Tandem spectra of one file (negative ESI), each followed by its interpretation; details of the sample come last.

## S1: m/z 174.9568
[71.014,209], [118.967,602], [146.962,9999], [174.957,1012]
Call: Likely inorganic or metal-containing ion. It comes off at 332 s. Energy setting: 30.

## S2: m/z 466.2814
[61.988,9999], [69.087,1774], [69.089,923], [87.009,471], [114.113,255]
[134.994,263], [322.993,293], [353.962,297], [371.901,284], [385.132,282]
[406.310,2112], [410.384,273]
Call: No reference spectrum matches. Candidate ion formulas, none certain: C25H40NO7-, score 0.42. It comes off at 313 s. Energy setting: 30.

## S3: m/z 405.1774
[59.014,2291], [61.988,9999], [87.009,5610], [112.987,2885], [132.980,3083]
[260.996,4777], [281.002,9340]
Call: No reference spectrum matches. Formula: undetermined. Low-mass fragments fit 87.009 C3H3O3-, 59.014 C2H3O2-. It comes off at 278 s. Energy setting: 30.

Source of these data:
Species: Homo sapiens
Mass spectrometer: Thermo Q Exactive Orbitrap
Study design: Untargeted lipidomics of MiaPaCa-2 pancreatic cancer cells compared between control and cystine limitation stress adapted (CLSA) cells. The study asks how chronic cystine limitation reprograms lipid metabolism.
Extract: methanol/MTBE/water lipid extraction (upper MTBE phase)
Material: pancreatic cancer cells
Strain: MiaPaCa-2
Sample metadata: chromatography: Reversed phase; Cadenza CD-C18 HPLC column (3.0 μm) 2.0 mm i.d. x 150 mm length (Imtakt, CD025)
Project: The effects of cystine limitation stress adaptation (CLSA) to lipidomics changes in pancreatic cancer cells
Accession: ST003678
